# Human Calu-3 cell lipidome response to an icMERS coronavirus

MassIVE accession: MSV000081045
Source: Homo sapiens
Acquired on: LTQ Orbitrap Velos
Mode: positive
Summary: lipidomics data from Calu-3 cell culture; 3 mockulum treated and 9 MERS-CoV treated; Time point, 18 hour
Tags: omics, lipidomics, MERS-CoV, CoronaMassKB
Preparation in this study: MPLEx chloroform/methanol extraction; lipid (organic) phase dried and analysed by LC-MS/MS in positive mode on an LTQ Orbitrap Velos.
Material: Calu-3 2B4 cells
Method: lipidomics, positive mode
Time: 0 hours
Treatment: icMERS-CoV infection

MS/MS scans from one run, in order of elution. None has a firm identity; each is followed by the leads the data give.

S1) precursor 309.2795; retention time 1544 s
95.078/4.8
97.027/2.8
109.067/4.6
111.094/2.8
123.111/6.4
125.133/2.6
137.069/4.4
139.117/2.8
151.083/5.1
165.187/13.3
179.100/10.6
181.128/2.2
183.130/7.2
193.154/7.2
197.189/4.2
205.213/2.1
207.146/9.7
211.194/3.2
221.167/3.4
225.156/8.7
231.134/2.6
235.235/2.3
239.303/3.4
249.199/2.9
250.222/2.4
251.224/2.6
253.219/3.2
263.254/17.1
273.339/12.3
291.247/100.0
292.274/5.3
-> The ion is C20H37O2+. A better scan would help confirm this. Much of the strong signal is not assigned to this ion.

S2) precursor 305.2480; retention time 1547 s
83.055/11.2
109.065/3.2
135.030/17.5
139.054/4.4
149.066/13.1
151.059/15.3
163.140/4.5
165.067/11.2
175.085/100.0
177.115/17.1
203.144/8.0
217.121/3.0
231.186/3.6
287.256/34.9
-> The ion is C20H33O2+. A better scan would help confirm this. Much of the strong signal is not assigned to this ion.

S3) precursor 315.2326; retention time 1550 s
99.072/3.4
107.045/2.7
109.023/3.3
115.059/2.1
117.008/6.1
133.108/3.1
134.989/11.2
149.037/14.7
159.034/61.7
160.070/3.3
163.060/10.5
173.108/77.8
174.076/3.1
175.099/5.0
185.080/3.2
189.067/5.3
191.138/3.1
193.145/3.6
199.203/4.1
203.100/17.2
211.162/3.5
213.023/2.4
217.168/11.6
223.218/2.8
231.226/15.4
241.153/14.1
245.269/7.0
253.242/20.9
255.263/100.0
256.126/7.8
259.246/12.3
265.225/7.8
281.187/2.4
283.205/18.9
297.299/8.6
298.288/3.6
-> The ion is C21H31O2+. A better scan would help confirm this. Much of the strong signal is not assigned to this ion.

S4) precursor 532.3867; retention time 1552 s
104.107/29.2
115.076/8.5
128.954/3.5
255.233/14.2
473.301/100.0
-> By mass alone: 115.076 C6H11O2+, 104.107 C5H14NO+. Candidate ion formulas, none certain: C28H54NO8+, score 0.19.

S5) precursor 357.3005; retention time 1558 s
95.085/35.8 (C7H11+)
97.101/21.4 (C7H13+)
107.086/12.4 (C8H11+)
109.101/38.1 (C8H13+)
111.117/12.2 (C8H15+)
121.101/55.7 (C9H13+)
123.117/17.8 (C9H15+)
135.117/68.6 (C10H15+)
137.133/14.9 (C10H17+)
139.112/8.6 (C9H15O+)
147.858/7.4
149.061/16.8
149.133/37.8 (C11H17+)
163.149/17.7 (C12H19+)
177.164/11.1 (C13H21+)
188.897/7.0
247.243/100.0 (C18H31+)
265.253/78.7 (C18H33O+ (C3H8O3 lost))
273.328/8.2
287.007/13.0
308.891/7.0
338.379/34.5
339.289/32.4 (C21H39O3+ (H2O lost))
339.383/17.3
344.004/7.8
-> Ion C21H41O4+, likely [M+H]+ of C21H40O4; structure open. Likely class: Glycerolipids.

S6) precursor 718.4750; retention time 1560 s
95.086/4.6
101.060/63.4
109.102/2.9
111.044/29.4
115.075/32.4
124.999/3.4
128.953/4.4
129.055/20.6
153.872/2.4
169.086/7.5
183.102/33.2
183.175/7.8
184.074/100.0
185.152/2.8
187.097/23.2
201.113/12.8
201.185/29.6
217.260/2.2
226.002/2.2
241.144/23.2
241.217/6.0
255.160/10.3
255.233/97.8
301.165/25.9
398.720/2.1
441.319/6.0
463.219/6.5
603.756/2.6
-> By mass alone: 129.055 C6H9O3+, 115.075 C6H11O2+, 111.044 C6H7O2+, 101.060 C5H9O2+.

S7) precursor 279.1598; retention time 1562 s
95.085/19.7 (C7H11+)
97.101/19.3 (C7H13+)
109.101/20.4 (C8H13+)
111.117/14.2 (C8H15+)
121.100/21.9
123.117/20.4 (C9H15+)
137.098/12.8
137.132/24.7 (C10H17+)
149.024/100.0 (C8H5O3+)
150.879/15.5
154.954/13.4
177.164/16.4 (C13H21+)
192.810/15.0
261.222/15.4
261.258/42.9
-> Ion C16H23O4+, likely [M+H]+ of C16H22O4; structure open. Likely class: Benzene and substituted derivatives.

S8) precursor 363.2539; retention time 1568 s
95.085/8.8 (C7H11+)
96.018/6.3
97.954/5.8
98.016/5.8
104.121/6.3
109.102/10.6 (C8H13+)
121.101/9.0 (C9H13+)
123.117/14.4 (C9H15+)
149.024/100.0 (C8H5O3+)
192.177/5.5
195.920/5.7
209.152/6.7
233.191/6.5 (C16H25O+)
265.807/5.8
275.244/7.2
338.166/6.9
345.281/14.2
345.315/14.5
-> [M+H]+ of C22H34O4; a weak lead is Diheptyl phthalate, CCCCCCCOC(=O)c1ccccc1C(=O)OCCCCCCC or something close to it. Likely class: Benzene and substituted derivatives. A better scan would help confirm this.
Ranked candidates for C22H34O4 [M+H]+: Diheptyl phthalate, CCCCCCCOC(=O)c1ccccc1C(=O)OCCCCCCC (28%); Diisoheptyl phthalate, CC(C)CCCCOC(=O)c1ccccc1C(=O)OCCCCC(C)C (7%); something else (65%)

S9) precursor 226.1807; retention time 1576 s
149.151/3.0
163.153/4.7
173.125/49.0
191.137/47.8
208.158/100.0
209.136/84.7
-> The ion is C13H24NO2+. A better scan would help confirm this. Much of the strong signal is not assigned to this ion.

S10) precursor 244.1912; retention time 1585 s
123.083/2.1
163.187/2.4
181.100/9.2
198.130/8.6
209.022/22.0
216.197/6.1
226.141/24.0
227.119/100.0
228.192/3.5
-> The ion is C13H26NO3+. A better scan would help confirm this. Much of the strong signal is not assigned to this ion.

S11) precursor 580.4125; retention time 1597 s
412.294/3.5
440.291/11.9 (C26H38N3O3+)
496.354/100.0 (C30H46N3O3+ (C5H8O lost))
580.412/13.7 (C35H54N3O4+ precursor)
-> Best ion formula, uncertain: C35H54N3O4+.

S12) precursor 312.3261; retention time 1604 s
95.086/0.7 (C7H11+)
109.101/0.7 (C8H13+)
128.953/1.8
253.891/3.0
268.300/0.7 (C18H38N+ (C2H4O lost))
271.167/1.0
284.295/11.7 (C18H38NO+ (C2H4 lost))
312.326/100.0 (C20H42NO+ precursor)
-> Best ion formula, uncertain: C20H42NO+.
Ranked candidates for C20H41NO [M+H]+: 20-aminoicosan-2-one, CC(=O)CCCCCCCCCCCCCCCCCCN (9%); something else (91%)

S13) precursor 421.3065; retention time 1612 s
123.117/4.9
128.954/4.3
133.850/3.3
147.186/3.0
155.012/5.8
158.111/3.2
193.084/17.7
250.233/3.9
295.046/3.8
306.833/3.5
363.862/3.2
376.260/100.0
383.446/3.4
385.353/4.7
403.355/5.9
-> Candidate ion formulas, none certain: C24H41N2O4+, score 0.09.

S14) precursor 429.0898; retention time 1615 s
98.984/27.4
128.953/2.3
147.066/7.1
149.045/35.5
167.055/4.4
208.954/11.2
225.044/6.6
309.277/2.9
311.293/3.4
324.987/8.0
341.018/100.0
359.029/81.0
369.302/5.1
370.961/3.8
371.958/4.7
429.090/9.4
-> Likely siloxane background ion.

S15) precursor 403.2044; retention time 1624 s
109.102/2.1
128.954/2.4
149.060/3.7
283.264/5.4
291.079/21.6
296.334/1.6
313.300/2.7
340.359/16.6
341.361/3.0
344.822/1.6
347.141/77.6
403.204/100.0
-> Precursor loses C4H8 to 347.141. Candidate ion formulas, none certain: C23H32O4P+, score 0.38.

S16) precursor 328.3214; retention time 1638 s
95.085/4.8 (C7H11+)
95.910/3.3
98.984/5.6
128.954/4.4
156.175/11.0 (C10H22N+)
186.920/4.2
187.089/3.6
195.037/5.0
212.237/10.5 (C14H30N+)
226.885/9.2
254.284/4.7 (C17H36N+ (C3H6O2 lost))
263.122/3.2
267.270/11.7 (C18H35O+ (C2H7NO lost))
268.301/39.8 (C18H38N+ (C2H4O2 lost))
272.332/3.5
298.309/5.2
300.317/15.1
310.311/100.0 (C20H40NO+ (H2O lost))
311.294/24.6 (C20H39O2+ (NH3 lost))
-> [M+H]+ of C20H41NO2; a weak lead is NAE 18:0, CCCCCCCCCCCCCCCCCC(=O)NCCO or something close to it.
Ranked candidates for C20H41NO2 [M+H]+: NAE 18:0, CCCCCCCCCCCCCCCCCC(=O)NCCO (65%); something else (35%)
